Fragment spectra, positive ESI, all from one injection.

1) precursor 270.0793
(75.0447 51) (C3H7O2+);
(76.0480 2);
(77.0062 26) (C2H5OS+);
(94.0656 14) (C6H8N+);
(120.0446 24) (C7H6NO+);
(121.0478 2);
(148.0756 4);
(176.0707 3);
(177.0221 3);
(194.0812 100) (C10H12NO3+ (loss of C2H4OS));
(195.0847 14);
(247.0264 4);
(270.0791 2) (C12H16NO4S+ precursor)
ID: Ion formula probably C12H16NO4S+. Confidence 0.64. Retention time: 2.4 min.

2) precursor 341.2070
(131.0730 3);
(146.0964 100) (C10H12N+);
(147.0999 12);
(158.0962 6) (C11H12N+);
(160.1120 24) (C11H14N+);
(161.1152 4);
(188.1070 9);
(190.1226 4);
(192.1019 11) (C11H14NO2+);
(218.1177 8);
(220.1332 4);
(246.1123 4);
(248.1275 4);
(250.1437 17) (C14H20NO3+ (loss of C3H9NO2));
(264.1225 6) (C14H18NO4+ (loss of C3H11NO));
(278.1386 90) (C15H20NO4+ (loss of C2H9NO));
(279.1416 17);
(296.1492 7) (C15H22NO5+ (loss of C2H7N))
ID: Ion C17H29N2O5+, likely [M+NH4]+ of C17H25NO5; structure open. Confidence 0.76. Retention time: 3.0 min.

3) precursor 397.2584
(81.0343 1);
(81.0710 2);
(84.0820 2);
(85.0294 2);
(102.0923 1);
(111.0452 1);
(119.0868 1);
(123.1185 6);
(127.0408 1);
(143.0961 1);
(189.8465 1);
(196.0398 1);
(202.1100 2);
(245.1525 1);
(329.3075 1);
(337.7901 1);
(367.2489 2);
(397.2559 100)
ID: Losses from the precursor: CH2O to 367.2489. Small ions: 119.0868 C9H11+, 111.0452 C6H7O2+, 102.0923 C5H12NO+, 85.0294 C4H5O2+, 81.0710 C6H9+, 81.0343 C5H5O+. No formula scored well. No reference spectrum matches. Retention time: 3.0 min.

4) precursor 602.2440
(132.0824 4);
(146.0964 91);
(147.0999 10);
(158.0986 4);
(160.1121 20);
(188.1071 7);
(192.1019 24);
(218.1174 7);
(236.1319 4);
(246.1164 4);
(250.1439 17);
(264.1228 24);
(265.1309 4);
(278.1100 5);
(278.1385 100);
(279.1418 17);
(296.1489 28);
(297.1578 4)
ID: Losses from the precursor: C12H20O10 to 278.1385. Small ions: 160.1121 C11H14N+, 146.0964 C10H12N+. No formula scored well. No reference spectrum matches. Retention time: 3.0 min.

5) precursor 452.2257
(81.0705 4) (C6H9+);
(84.0813 58) (C5H10N+);
(85.0291 4) (C4H5O2+);
(85.0855 3);
(95.0871 3);
(103.0406 3);
(110.0969 5) (C7H12N+);
(123.1169 18);
(124.1219 3);
(127.0391 5) (C6H7O3+);
(166.1590 31) (C11H20N+);
(167.1628 4);
(298.1536 3);
(298.2011 100);
(299.2042 19);
(300.2137 2);
(320.1895 2);
(452.2257 25) (C21H35NNaO8+ precursor)
ID: [M+Na]+ of C21H35NO8; best candidate, uncertain: COC(=O)CCC(=O)OCCN1C(C)(C)CC(OC(=O)CCC(=O)OC)CC1(C)C. Confidence 0.52. Retention time: 2.7 min.
Chance of each structure for C21H35NO8 [M+Na]+: COC(=O)CCC(=O)OCCN1C(C)(C)CC(OC(=O)CCC(=O)OC)CC1(C)C: 0.52; none of these: 0.48

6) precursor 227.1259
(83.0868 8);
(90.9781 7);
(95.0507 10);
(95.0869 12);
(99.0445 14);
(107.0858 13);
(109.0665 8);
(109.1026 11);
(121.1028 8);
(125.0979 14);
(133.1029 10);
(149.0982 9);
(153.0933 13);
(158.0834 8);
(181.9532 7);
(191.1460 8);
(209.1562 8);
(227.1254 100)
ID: No formula scored well. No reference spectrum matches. Retention time: 3.0 min.

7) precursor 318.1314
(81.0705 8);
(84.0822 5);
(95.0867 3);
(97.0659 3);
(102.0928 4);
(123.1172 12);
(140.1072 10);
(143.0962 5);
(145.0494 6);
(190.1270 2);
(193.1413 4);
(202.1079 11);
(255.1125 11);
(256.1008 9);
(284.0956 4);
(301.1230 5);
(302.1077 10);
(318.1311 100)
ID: Ion formula probably C15H21NNaO5+. Another ion of the same compound would help confirm this. Retention time: 2.9 min.

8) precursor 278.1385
(87.0446 15) (C4H7O2+);
(105.0702 7) (C8H9+);
(109.1016 7) (C8H13+);
(131.0732 7);
(146.0964 100) (C10H12N+);
(147.0999 13);
(158.0965 9) (C11H12N+);
(160.1121 38) (C11H14N+);
(161.1151 5);
(172.0968 20) (C8H14NO3+);
(175.0282 5);
(188.1070 8) (C12H14NO+ (loss of C3H6O3));
(190.1233 5) (C12H16NO+ (loss of C3H4O3));
(192.1375 5);
(193.1586 13);
(218.1176 7) (C13H16NO2+ (loss of C2H4O2));
(250.1438 7) (C14H20NO3+ (loss of CO));
(278.1385 28) (C15H20NO4+ precursor)
ID: Ion C15H20NO4+, likely [M+H]+ of C15H19NO4; structure open. Confidence 0.80. Retention time: 3.1 min.

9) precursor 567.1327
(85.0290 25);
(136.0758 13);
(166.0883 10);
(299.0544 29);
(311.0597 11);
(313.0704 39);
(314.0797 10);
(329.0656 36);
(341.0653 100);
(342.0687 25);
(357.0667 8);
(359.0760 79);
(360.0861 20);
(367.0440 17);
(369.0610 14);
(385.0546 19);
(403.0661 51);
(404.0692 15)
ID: Small ions: 85.0290 C4H5O2+. No formula scored well. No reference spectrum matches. Retention time: 2.4 min.

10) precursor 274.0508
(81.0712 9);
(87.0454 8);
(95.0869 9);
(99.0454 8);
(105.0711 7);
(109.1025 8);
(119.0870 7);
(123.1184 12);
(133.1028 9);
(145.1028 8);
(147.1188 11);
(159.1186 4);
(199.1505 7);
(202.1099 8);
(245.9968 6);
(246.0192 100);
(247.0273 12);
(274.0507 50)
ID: Losses from the precursor: C2H4 to 246.0192. Small ions: 105.0711 C8H9+. No formula scored well. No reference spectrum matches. Retention time: 3.1 min.

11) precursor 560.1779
(85.0298 9);
(86.0606 17) (C4H8NO+);
(274.0555 3);
(283.0599 19) (C16H11O5+);
(284.0671 3);
(295.0646 3);
(298.0391 5);
(298.0707 100) (C16H12NO5+);
(299.0757 21);
(311.0547 12) (C17H11O6+);
(313.0701 19) (C17H13O6+);
(329.0708 5) (C10H17O12+);
(352.0813 26) (C19H14NO6+);
(353.0851 6);
(378.1046 4);
(397.0998 4);
(414.1181 26) (C21H20NO8+);
(415.1228 8)
ID: Ion C27H30NO12+, likely [M+H]+ of C27H29NO12; structure open. Confidence 0.80. Retention time: 2.5 min.

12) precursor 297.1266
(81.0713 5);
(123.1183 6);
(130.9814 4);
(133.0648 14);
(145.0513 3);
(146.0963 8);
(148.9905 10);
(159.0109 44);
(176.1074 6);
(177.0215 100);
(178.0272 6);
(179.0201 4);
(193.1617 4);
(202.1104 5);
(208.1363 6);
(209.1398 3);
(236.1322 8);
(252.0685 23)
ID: Losses from the precursor: C2H7N to 252.0685. Small ions: 146.0963 C10H12N+. No formula scored well. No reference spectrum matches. Retention time: 3.2 min.

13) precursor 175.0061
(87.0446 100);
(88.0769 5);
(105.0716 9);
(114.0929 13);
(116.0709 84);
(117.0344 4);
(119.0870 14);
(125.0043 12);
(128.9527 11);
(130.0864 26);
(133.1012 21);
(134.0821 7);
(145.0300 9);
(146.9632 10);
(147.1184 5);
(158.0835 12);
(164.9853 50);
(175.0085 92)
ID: Small ions: 87.0446 C4H7O2+. No formula scored well. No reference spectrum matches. Retention time: 3.0 min.

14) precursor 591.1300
(85.0290 27) (C4H5O2+);
(129.0562 7);
(299.0547 100) (C16H11O6+);
(300.0583 20);
(313.0712 11) (C17H13O6+);
(327.0496 89) (C17H11O7+);
(328.0536 23);
(329.0647 17);
(339.0552 7) (C11H15O12+);
(341.0716 10) (C11H17O12+);
(355.0886 7) (C12H19O12+);
(365.0703 6);
(373.0554 25) (C18H13O9+);
(383.0819 7) (C13H19O13+);
(427.0655 45) (C21H15O10+);
(428.0692 12);
(429.0857 6);
(445.0866 10)
ID: Ion C27H27O15+, likely [M+H]+ of C27H26O15; structure open. Confidence 0.90. Retention time: 2.7 min.

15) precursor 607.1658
(85.0298 27);
(299.0548 49) (C16H11O6+);
(313.0698 27);
(315.0492 22) (C16H11O7+);
(327.0551 18) (C10H15O12+);
(329.0652 100) (C17H13O7+);
(330.0681 19);
(339.0544 26);
(339.0916 20) (C12H19O11+);
(395.0759 33) (C21H15O8+);
(401.0882 17) (C20H17O9+);
(411.0720 25) (C21H15O9+);
(413.0865 29) (C21H17O9+);
(427.1051 21) (C22H19O9+);
(429.0806 53);
(430.0856 18);
(431.0963 28) (C21H19O10+);
(461.1074 29) (C22H21O11+)
ID: Ion C28H31O15+, likely [M+H]+ of C28H30O15; structure open. Confidence 0.85. Retention time: 3.2 min.

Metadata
Organism: Zea mays
Instrument: Q-Exactive
This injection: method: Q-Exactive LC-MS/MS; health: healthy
Data set: 3D-Maize I
